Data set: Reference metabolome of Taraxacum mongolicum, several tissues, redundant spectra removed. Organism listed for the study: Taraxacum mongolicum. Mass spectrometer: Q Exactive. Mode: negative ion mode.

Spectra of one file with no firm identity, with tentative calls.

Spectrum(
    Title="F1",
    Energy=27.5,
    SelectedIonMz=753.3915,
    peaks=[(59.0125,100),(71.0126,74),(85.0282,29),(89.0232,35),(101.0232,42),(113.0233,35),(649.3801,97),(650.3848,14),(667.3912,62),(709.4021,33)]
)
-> Losses from the precursor: CO2 to 709.4021, C3H2O3 to 667.3912.

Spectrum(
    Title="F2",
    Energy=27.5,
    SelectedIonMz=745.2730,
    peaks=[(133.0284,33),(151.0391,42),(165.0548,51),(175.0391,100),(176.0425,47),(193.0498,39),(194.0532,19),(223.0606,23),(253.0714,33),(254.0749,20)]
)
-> No annotation.

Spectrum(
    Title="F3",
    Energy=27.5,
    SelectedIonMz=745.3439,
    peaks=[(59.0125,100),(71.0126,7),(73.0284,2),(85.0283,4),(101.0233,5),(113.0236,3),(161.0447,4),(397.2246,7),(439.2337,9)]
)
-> Ion formula C39H53O14-; adduct and structure open.

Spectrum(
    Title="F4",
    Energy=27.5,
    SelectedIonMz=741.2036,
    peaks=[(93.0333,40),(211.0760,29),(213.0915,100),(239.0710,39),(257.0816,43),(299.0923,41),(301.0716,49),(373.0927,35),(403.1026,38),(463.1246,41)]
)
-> Best ion formula, uncertain: C36H37O17-.

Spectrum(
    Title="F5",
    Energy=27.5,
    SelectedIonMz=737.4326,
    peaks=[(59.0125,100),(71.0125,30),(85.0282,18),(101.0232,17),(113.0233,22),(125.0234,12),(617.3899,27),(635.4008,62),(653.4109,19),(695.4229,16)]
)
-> Losses from the precursor: C2H2O to 695.4229.

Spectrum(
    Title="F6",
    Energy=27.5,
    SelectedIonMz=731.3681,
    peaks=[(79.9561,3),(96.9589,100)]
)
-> Best ion formula, uncertain: C36H59O13S-.

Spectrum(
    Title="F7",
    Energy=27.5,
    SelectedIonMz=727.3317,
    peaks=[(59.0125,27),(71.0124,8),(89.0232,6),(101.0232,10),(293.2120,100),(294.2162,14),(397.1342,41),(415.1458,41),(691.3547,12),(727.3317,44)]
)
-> Best ion formula, uncertain: C33H56ClO15-.
Annotated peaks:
727.3317 C33H56ClO15- precursor
691.3547 C33H55O15- (loss of HCl)
415.1458 C15H27O13-
293.2120 C18H29O3-

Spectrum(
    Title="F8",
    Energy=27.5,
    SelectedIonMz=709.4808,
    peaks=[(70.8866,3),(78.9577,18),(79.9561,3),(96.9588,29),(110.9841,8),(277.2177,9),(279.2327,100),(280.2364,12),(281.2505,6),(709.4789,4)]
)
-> Best ion formula, uncertain: C40H70O8P-. This spectrum alone may not be enough to confirm it.
Annotated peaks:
709.4789 C40H70O8P- precursor
279.2327 C18H31O2-
277.2177 C18H29O2-
Ranked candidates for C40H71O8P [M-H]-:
CCC=CCC=CCC=CCCCCCCCC(=O)OC(COC(=O)CCCCCCCC=CCCCCCCCC)COP(=O)(O)OC 11%
CCC=CCC=CCC=CCCCCCCCCCC(=O)OC(COC(=O)CCCCCCCC=CCCCCCC)COP(=O)(O)OC 3%
CCCCC=CCC=CCCCCCCCC(=O)OCC(COP(=O)(O)OCC)OC(=O)CCCCCCCC=CCC=CCCCCC 3%
other 83%

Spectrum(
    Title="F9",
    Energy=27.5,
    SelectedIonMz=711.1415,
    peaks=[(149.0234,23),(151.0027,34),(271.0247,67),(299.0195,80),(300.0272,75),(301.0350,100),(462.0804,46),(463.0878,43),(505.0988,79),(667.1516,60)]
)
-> Ion formula C30H31O20-; adduct and structure open. Likely class: Flavonoids.
Annotated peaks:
667.1516 C29H31O18- (loss of CO2)
505.0988 C23H21O13-
462.0804 C21H18O12-•

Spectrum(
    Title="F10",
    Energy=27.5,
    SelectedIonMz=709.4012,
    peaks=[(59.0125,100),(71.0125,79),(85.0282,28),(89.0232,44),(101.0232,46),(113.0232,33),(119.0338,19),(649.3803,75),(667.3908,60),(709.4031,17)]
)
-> Losses from the precursor: C2H2O to 667.3908, C2H4O2 to 649.3803.

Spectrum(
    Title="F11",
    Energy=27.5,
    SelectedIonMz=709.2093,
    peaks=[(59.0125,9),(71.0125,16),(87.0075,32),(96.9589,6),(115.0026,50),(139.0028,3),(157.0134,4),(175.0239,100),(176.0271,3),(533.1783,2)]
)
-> Not annotated.

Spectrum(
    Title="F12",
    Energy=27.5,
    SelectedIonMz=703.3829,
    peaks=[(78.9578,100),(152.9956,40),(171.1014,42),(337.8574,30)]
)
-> Best ion formula, uncertain: C35H60O12P-.

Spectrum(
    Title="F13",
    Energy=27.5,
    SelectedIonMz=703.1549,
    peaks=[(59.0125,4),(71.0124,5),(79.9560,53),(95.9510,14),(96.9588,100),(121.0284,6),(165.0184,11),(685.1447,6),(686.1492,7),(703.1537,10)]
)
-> Best ion formula, uncertain: C29H35O18S-.

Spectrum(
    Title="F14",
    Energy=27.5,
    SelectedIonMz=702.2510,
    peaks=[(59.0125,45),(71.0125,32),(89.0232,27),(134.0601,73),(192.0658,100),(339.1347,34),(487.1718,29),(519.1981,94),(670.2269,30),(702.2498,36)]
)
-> Ion C33H40N3O14-, likely [M-H]- of C33H41N3O14; structure open.
Annotated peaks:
702.2498 C33H40N3O14- precursor
670.2269 C32H36N3O13- (loss of CH4O)
519.1981 C25H31N2O10-
487.1718 C21H29NO12-•

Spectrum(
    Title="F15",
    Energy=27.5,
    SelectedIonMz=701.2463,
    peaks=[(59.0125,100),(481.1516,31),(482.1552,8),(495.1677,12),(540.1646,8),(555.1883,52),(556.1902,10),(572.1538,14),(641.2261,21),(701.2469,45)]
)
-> Losses from the precursor: C2H4O2 to 641.2261, C6H10O4 to 555.1883. Formula candidates: C34H39F2N4O8S- (94% of fragment height); C33H38FN4O12- (94% of fragment height).
